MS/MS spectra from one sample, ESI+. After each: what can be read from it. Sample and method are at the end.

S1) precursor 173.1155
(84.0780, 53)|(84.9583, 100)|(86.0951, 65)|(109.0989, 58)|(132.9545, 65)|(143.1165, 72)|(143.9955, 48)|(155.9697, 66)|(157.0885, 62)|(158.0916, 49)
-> Losses from the precursor: CH2O2 + H2O to 109.0989. Small ions: 158.0916 C6H12N3O2+. Formula: undetermined. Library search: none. RT = 0.8 min

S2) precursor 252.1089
(99.0455, 5)|(117.0527, 7)|(119.0330, 3)|(135.0161, 4)|(136.0601, 100) (C5H6N5+)|(137.0449, 42) (C5H5N4O+)|(205.0887, 5)|(237.1243, 3)|(250.0828, 3)|(252.1079, 58) (C10H14N5O3+ precursor)
-> C10H14N5O3+; most likely C10H13N5O3 as [M+H]+. No structure assigned. A better scan would help confirm this. (p = 0.84). RT = 0.7 min.
Structure candidates for C10H13N5O3 [M+H]+, most likely first: cordycepin, Nc1ncnc2c1ncn2C1OC(CO)CC1O: 0.23; Oxetanocin A, Nc1ncnc2c1ncn2C1OC(CO)C1CO: 0.03; something else: 0.74

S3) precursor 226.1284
(85.0247, 10)|(91.0355, 9)|(97.0268, 17)|(110.0706, 10)|(115.0373, 10)|(130.0828, 12)|(145.0493, 35) (C6H9O4+ (loss of C2H11NO2))|(163.0587, 100) (C6H11O5+ (loss of C2H9NO))|(180.0866, 13) (C6H14NO5+ (loss of C2H6O))|(196.0568, 11)
-> C8H20NO6+; most likely C8H16O6 as [M+NH4]+. No structure assigned. (p = 0.75). RT = 0.5 min.
Structure candidates for C8H16O6 [M+NH4]+, most likely first: Eleutheroside C, CCOC1OC(CO)C(O)C(O)C1O: 0.48; something else: 0.52

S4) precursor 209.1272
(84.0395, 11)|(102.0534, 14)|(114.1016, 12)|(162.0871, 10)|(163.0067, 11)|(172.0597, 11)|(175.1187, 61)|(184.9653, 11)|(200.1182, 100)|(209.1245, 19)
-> Small ions: 114.1016 C5H12N3+. Formula: undetermined. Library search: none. RT = 0.9 min

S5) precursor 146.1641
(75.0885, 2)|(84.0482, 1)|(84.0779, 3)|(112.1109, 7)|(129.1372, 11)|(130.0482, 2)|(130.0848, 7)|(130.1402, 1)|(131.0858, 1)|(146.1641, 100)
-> Losses from the precursor: NH3 to 129.1372. Formula: undetermined. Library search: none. RT = 0.3 min

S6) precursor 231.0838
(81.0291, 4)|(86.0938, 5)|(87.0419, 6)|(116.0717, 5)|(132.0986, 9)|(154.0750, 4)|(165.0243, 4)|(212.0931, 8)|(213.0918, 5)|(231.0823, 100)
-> Ion formula C8H16NaO6+; adduct and structure open. Another ion of the same compound would help confirm this. RT = 0.5 min

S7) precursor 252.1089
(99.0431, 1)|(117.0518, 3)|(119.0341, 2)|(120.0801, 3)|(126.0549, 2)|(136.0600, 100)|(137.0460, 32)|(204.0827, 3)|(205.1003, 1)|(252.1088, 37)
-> Ion formula C10H14N5O3+; adduct and structure open. A better scan would help confirm this. RT = 1.1 min

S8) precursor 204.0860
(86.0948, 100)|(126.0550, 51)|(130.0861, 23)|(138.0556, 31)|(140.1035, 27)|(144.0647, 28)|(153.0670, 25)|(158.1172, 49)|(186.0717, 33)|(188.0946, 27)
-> Ion formula C8H14NO5+; adduct and structure open. A better scan would help confirm this. RT = 0.6 min

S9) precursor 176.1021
(98.0600, 4) (C5H8NO+ (loss of CH6N2O2))|(113.0701, 24) (C5H9N2O+ (loss of CH5NO2))|(115.0860, 6) (C5H11N2O+ (loss of CH3NO2))|(116.0687, 12)|(130.0883, 4)|(140.1065, 5)|(157.0599, 5)|(159.0757, 100) (C6H11N2O3+ (loss of NH3))|(160.0806, 6)|(176.1009, 83) (C6H14N3O3+ precursor)
-> Likely Citrulline, NC(=O)NCCCC(N)C(=O)O (C6H13N3O3, [M+H]+). A better scan would help confirm this. (p = 0.81). RT = 0.3 min.
Structure candidates for C6H13N3O3 [M+H]+, most likely first: Citrulline, NC(=O)NCCCC(N)C(=O)O: 0.81; something else: 0.19

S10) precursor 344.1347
(144.0612, 9)|(165.0531, 12) (C9H9O3+)|(166.0589, 9)|(280.1233, 23)|(308.1170, 22)|(326.1228, 100) (C15H20NO7+ (loss of H2O))|(327.1287, 17)|(342.1222, 16)|(342.1447, 11)|(344.1331, 18) (C15H22NO8+ precursor)
-> C15H22NO8+; most likely C15H21NO8 as [M+H]+. No structure assigned. A better scan would help confirm this. (p = 0.91). RT = 0.7 min.
Structure candidates for C15H21NO8 [M+H]+, most likely first: N-(1-deoxy-fructopyranos-1-yl)-tyrosine betaine, O=C(O)C(Cc1ccc(O)cc1)NCC1(O)OCC(O)C(O)C1O: 0.23; N-Fructosyl tyrosine, O=C(O)C(Cc1ccc(O)cc1)NCC1(O)OC(CO)C(O)C1O: 0.15; something else: 0.62

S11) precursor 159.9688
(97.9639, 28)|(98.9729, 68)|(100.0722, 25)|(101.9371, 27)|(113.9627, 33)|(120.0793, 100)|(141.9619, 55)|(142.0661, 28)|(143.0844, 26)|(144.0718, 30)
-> Losses from the precursor: CH2O2 to 113.9627. Formula: undetermined. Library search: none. RT = 0.9 min

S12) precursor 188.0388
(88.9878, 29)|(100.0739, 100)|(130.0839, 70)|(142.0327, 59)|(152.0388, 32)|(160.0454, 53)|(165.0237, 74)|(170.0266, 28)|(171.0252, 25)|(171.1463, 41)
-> Losses from the precursor: H2O to 170.0266, CH2O2 to 142.0327. Formula: undetermined. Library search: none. RT = 0.3 min

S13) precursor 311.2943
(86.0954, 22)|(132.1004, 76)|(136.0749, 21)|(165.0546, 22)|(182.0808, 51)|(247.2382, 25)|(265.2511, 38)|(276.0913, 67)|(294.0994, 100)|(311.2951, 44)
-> Losses from the precursor: C2H6O to 265.2511. Small ions: 86.0954 C5H12N+. Possible markers: 86.0954 (leucine or isoleucine immonium). Formula: undetermined. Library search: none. RT = 0.5 min

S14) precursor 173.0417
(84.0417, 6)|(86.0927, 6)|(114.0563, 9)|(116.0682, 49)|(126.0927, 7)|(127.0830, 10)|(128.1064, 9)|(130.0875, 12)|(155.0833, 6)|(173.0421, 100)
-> Formula: undetermined. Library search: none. RT = 0.3 min

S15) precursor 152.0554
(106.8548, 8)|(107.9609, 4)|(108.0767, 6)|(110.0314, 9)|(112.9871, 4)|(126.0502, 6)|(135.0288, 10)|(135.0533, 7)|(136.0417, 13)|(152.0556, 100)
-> Ion formula probably C4H10NO5+. RT = 0.8 min

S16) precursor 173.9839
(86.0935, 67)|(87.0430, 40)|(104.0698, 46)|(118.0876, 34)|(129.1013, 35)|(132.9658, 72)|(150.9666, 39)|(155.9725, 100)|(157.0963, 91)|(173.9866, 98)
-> Losses from the precursor: H2O to 155.9725. Formula: undetermined. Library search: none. RT = 0.9 min

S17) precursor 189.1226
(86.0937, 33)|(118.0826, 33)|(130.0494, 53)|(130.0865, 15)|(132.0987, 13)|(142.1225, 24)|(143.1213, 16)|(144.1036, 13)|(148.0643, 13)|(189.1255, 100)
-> Losses from the precursor: C3H9N to 130.0494. Small ions: 142.1225 C8H16NO+, 130.0494 C5H8NO3+. Formula: undetermined. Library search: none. RT = 0.5 min

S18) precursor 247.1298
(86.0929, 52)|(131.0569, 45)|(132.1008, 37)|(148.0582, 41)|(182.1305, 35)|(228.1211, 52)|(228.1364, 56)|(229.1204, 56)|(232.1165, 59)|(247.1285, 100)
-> Ion formula probably C10H19N2O5+. A better scan would help confirm this. RT = 0.5 min

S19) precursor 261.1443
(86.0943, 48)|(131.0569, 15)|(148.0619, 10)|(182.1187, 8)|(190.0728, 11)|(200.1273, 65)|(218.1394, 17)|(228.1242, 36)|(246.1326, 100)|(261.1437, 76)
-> Ion formula C11H21N2O5+; adduct and structure open. A better scan would help confirm this. RT = 0.9 min

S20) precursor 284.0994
(121.0816, 7)|(123.1195, 5)|(136.0732, 9)|(152.0546, 100) (C4H10NO5+)|(153.0406, 8) (C5H5N4O2+)|(213.1182, 6)|(257.2436, 12)|(265.2544, 13)|(268.1346, 6)|(275.2609, 8)
-> C10H14N5O5+; most likely C10H13N5O5 as [M+H]+. No structure assigned. (p = 0.81). RT = 1.0 min.
Structure candidates for C10H13N5O5 [M+H]+, most likely first: Guanosine, Nc1nc2c(ncn2C2OC(CO)C(O)C2O)c(=O)[nH]1: 0.07; Crotonoside, Nc1nc(O)nc2c1ncn2C1OC(CO)C(O)C1O: 0.05; something else: 0.88

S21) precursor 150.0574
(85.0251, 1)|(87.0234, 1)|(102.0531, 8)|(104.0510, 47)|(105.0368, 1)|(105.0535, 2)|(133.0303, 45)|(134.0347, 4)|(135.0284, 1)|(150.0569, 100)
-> Losses from the precursor: NH3 to 133.0303, CH2O2 to 104.0510, CH4S to 102.0531. Formula: undetermined. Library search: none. RT = 0.4 min

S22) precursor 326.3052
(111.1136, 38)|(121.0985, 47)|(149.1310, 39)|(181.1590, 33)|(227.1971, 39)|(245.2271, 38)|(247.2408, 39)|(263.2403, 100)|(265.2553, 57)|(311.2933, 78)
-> Ion formula C20H40NO2+; adduct and structure open. Some main peaks are unassigned, so the spectrum may be mixed. RT = 1.0 min

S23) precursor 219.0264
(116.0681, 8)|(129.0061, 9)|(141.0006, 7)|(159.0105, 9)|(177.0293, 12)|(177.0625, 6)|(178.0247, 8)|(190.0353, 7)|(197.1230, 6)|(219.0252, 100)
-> Formula: undetermined. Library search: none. RT = 0.3 min

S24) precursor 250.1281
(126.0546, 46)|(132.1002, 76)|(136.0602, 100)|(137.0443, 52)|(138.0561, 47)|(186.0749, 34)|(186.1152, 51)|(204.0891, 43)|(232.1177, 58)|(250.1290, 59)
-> Formula: undetermined. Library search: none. RT = 0.5 min

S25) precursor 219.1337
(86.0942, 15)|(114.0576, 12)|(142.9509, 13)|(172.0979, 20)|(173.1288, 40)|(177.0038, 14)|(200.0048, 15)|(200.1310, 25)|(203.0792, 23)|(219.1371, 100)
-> Formula: undetermined. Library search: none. RT = 0.6 min

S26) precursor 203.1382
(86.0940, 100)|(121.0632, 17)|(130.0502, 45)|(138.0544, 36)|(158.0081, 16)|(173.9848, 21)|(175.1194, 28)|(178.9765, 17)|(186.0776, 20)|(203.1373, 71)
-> Ion formula C9H19N2O3+; adduct and structure open. A better scan would help confirm this. Some main peaks are unassigned, so the spectrum may be mixed. RT = 0.7 min

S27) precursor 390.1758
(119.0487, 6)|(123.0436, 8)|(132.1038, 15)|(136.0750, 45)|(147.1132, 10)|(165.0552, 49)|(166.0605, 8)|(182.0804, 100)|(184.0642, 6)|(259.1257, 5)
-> Small ions: 136.0750 C8H10NO+, 123.0436 C7H7O2+. Possible markers: 136.0750 (tyrosine immonium). Formula: undetermined. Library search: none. RT = 0.6 min

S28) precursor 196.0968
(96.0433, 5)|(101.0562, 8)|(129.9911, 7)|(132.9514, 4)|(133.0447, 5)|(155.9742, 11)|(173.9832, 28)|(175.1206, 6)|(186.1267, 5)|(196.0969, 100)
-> Ion formula probably C10H14NO3+. RT = 0.9 min

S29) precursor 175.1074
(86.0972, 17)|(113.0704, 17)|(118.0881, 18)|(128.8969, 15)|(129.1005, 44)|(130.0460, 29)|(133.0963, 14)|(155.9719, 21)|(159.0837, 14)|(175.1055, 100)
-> C7H15N2O3+; most likely C7H14N2O3 as [M+H]+. No structure assigned. RT = 0.6 min

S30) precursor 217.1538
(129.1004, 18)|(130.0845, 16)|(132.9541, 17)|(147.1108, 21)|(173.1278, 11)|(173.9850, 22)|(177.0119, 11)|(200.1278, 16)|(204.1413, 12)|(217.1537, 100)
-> Ion formula probably C10H21N2O3+. A better scan would help confirm this. RT = 0.7 min

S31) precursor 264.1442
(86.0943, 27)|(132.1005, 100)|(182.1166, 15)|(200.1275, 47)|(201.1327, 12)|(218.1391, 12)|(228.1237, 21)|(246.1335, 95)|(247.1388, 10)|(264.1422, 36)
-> Ion formula C11H22NO6+; adduct and structure open. A better scan would help confirm this. RT = 0.5 min

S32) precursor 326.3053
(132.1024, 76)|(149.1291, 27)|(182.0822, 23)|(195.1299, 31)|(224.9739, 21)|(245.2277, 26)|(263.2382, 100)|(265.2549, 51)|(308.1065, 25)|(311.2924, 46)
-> Ion formula C20H40NO2+; adduct and structure open. Some main peaks are unassigned, so the spectrum may be mixed. RT = 0.6 min

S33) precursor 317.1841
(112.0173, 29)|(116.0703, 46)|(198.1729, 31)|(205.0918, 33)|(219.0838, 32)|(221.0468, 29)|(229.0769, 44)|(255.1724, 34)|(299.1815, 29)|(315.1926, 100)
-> Small ions: 116.0703 C5H10NO2+. Formula: undetermined. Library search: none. RT = 0.9 min

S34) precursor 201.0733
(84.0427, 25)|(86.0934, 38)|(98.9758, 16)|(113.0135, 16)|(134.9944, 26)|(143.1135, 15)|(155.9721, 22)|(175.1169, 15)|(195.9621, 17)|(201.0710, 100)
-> Ion formula probably C7H14NaO5+. Another ion of the same compound would help confirm this. Some main peaks are unassigned, so the spectrum may be mixed. RT = 0.7 min

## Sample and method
Organism: Mus musculus
Acquired on: maXis
Preparation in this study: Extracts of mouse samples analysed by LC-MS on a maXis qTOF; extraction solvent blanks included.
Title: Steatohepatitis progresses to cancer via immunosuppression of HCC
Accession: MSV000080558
